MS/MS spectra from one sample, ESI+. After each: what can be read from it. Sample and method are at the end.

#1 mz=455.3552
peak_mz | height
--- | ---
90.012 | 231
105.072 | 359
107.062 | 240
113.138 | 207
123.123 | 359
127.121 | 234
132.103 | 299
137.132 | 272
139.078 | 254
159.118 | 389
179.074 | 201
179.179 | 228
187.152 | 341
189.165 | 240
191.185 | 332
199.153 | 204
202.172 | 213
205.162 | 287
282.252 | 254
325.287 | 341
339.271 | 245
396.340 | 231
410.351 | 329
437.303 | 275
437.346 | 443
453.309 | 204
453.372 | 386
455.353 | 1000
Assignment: Ion formula C30H47O3+; adduct and structure open. Eluted at 7.9 min.

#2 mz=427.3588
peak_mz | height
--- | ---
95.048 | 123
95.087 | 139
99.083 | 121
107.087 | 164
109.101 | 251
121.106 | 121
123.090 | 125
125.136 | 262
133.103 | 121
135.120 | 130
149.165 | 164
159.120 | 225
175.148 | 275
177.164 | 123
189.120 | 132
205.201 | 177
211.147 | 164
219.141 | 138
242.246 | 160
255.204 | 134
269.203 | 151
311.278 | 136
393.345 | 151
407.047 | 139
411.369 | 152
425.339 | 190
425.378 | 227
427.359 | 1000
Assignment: Ion formula probably C29H47O2+. Eluted at 8.0 min.

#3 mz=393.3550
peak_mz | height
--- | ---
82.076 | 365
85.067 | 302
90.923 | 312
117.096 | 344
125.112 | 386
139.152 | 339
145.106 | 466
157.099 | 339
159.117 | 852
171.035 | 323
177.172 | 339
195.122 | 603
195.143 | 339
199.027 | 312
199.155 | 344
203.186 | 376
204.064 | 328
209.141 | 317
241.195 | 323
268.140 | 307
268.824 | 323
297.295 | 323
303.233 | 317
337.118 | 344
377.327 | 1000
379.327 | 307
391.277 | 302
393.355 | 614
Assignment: Low-mass fragments fit 85.067 C5H9O+. No confident formula. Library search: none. Eluted at 8.1 min.

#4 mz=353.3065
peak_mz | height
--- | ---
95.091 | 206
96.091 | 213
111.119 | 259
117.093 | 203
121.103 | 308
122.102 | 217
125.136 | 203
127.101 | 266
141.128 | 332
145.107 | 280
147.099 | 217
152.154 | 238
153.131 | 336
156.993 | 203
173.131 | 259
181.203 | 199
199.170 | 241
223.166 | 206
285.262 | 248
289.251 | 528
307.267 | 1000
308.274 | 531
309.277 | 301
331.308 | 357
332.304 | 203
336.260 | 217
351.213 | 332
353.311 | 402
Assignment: Ion formula probably C22H41O3+. Much of the strong signal is not assigned to this ion. Eluted at 8.1 min.

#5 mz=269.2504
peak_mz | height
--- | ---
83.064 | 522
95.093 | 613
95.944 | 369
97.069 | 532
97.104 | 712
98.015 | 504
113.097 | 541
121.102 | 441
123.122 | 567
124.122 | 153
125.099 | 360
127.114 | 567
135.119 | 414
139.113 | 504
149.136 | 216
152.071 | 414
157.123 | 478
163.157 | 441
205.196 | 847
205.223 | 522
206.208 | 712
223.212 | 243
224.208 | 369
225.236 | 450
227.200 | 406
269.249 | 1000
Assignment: Ion formula probably C17H33O2+. Eluted at 8.2 min.

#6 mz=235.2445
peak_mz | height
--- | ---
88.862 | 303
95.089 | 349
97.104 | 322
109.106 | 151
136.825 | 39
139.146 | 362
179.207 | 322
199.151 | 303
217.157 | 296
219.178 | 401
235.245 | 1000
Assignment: Ion formula probably C17H31+. This ion alone may not settle the call. Eluted at 7.9 min.

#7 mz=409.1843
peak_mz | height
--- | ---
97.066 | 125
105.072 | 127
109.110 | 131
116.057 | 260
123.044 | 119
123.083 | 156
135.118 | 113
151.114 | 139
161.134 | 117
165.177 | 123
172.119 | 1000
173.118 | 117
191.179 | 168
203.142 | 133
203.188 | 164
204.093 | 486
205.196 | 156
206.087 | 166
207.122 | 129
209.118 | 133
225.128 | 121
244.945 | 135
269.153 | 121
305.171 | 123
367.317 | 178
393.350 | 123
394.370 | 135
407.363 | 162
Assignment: Ion formula probably C16H29N2O10+. This spectrum alone may not be enough to confirm it. Eluted at 8.2 min.

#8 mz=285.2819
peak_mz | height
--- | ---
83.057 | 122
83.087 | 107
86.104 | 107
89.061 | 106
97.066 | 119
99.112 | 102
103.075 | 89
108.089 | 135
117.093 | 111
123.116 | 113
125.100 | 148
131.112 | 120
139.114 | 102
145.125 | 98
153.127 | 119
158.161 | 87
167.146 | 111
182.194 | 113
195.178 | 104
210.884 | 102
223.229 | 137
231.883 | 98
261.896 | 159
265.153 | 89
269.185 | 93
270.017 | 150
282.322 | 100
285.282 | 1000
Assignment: Ion formula probably C18H37O2+. A better scan would help confirm this. Eluted at 8.2 min.

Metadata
Organism: Homo sapiens
Mass spectrometer: maXis
Preparation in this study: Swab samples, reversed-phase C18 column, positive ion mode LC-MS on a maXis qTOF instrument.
Material: swab, ear
Method: C18 column, positive mode, maXis
Title: Surferbiome Morocco
Keywords: surferbiome, americangut
Repository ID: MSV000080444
